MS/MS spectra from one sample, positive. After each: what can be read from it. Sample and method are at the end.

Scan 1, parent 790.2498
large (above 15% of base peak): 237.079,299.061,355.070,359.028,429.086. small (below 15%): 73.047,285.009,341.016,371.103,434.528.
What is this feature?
Reads as siloxane background ion. (p = 0.95).

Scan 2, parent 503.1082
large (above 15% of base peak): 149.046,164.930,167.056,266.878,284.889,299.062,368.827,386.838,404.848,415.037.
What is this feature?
Small ions: 167.056 C6H7N4O2+, 149.046 C6H5N4O+.

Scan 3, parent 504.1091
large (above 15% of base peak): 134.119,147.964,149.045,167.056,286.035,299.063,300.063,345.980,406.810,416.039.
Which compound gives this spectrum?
Reads as siloxane background ion. (p = 0.95).

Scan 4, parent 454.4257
large (above 15% of base peak): 166.123 [C10H16NO+],184.133 [C10H18NO2+],436.418. small (below 15%): 195.771,270.316 [C18H40N+],333.069.
Best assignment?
Tentatively 10-(octadecylamino)-10-oxodecanoic acid, CCCCCCCCCCCCCCCCCCNC(=O)CCCCCCCCC(=O)O or a related isomer (C28H55NO3, [M+H]+). Likely class: Fatty Acyls. (p = 0.69).
Possible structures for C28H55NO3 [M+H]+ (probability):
- 10-(octadecylamino)-10-oxodecanoic acid, CCCCCCCCCCCCCCCCCCNC(=O)CCCCCCCCC(=O)O: 69%
- something else: 31%

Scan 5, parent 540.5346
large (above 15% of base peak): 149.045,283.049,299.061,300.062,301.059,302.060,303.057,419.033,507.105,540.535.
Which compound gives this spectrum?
Ion formula probably C34H70NO3+. This spectrum alone may not be enough to confirm it. Some main peaks are unassigned, so the spectrum may be mixed.

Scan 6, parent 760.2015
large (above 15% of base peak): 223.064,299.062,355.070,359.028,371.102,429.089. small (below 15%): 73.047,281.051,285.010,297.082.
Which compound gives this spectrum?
Reads as siloxane background ion. (p = 0.95).

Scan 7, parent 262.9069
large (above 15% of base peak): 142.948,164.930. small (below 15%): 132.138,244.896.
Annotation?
Reads as inorganic or metal-containing ion. (p = 0.80).

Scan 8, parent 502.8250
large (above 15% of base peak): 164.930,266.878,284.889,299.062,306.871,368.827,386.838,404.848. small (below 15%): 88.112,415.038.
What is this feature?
Reads as inorganic or metal-containing ion. (p = 0.80).

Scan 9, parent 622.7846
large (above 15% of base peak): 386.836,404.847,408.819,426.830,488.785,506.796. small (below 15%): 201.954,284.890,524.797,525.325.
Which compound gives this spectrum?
Reads as inorganic or metal-containing ion. (p = 0.80).

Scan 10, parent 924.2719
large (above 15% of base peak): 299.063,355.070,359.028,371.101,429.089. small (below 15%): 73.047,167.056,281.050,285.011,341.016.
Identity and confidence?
Reads as siloxane background ion. (p = 0.95).

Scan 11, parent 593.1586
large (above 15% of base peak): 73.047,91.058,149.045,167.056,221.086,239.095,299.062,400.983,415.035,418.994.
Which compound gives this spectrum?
Reads as siloxane background ion. (p = 0.95).

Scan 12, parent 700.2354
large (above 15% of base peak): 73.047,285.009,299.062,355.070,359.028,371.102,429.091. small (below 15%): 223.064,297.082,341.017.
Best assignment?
Reads as siloxane background ion. (p = 0.95).

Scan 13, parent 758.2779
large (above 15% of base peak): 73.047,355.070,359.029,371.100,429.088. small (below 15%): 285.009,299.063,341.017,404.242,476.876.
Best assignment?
Reads as siloxane background ion. (p = 0.95).

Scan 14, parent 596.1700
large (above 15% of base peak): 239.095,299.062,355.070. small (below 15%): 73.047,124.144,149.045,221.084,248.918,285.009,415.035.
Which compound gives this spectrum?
Reads as siloxane background ion. (p = 0.95).

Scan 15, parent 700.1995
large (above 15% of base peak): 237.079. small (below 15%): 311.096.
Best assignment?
Not annotated.

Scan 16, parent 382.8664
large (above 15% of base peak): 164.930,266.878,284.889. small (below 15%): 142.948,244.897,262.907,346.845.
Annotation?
Reads as inorganic or metal-containing ion. (p = 0.80).

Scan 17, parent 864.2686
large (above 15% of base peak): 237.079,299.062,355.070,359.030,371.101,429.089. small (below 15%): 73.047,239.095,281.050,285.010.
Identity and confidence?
Reads as siloxane background ion. (p = 0.95).

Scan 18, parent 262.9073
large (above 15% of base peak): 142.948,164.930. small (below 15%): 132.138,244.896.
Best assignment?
Reads as inorganic or metal-containing ion. (p = 0.80).

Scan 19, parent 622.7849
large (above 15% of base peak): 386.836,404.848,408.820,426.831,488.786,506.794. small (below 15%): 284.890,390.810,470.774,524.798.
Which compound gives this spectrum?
Reads as inorganic or metal-containing ion. (p = 0.80).

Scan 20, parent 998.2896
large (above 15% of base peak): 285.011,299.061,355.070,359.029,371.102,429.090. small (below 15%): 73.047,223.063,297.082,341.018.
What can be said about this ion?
Reads as siloxane background ion. (p = 0.95).

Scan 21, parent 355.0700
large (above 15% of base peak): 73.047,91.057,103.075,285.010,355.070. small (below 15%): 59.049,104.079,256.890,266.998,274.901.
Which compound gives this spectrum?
Small ions: 103.075 C5H11O2+, 59.049 C3H7O+.

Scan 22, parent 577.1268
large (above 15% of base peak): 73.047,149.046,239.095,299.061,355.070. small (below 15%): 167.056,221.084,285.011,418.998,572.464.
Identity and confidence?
Reads as siloxane background ion. (p = 0.95).

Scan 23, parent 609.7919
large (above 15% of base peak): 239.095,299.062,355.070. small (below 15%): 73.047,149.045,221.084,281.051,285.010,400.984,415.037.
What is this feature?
Reads as siloxane background ion. (p = 0.95).

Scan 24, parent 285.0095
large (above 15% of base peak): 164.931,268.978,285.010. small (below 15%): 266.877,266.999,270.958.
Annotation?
Reads as inorganic or metal-containing ion. (p = 0.80).

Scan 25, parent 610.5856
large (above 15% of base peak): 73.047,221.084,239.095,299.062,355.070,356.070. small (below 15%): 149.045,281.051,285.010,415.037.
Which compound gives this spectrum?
Reads as siloxane background ion. (p = 0.95).

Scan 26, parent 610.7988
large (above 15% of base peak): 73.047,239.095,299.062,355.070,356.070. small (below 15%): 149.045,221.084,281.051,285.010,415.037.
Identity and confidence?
Reads as siloxane background ion. (p = 0.95).

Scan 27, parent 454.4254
large (above 15% of base peak): 166.123 [C10H16NO+],184.133 [C10H18NO2+],436.415 [C28H54NO2+ (loss of H2O)]. small (below 15%): 56.972,71.086 [C5H11+],196.780,323.851.
What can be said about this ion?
Tentatively 10-(octadecylamino)-10-oxodecanoic acid, CCCCCCCCCCCCCCCCCCNC(=O)CCCCCCCCC(=O)O or a related isomer (C28H55NO3, [M+H]+). Likely class: Fatty Acyls. (p = 0.68).
Possible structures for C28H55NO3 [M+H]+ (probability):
- 10-(octadecylamino)-10-oxodecanoic acid, CCCCCCCCCCCCCCCCCCNC(=O)CCCCCCCCC(=O)O: 68%
- something else: 32%

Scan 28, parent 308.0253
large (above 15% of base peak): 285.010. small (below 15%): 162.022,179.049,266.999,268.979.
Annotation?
Reads as siloxane background ion. (p = 0.95).

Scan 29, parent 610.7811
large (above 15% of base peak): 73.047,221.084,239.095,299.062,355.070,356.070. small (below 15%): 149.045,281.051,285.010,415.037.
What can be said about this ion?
Reads as siloxane background ion. (p = 0.95).

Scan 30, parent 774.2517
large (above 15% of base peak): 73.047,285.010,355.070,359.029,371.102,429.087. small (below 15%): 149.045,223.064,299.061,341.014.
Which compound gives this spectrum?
Reads as siloxane background ion. (p = 0.95).

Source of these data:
Species: Homo sapiens
MS platform: Thermo Q Exactive Orbitrap
Material: LNCaP AI cells
Extract: butanol-methanol (1:1)
Method: positive polarity, reversed-phase C18
Sample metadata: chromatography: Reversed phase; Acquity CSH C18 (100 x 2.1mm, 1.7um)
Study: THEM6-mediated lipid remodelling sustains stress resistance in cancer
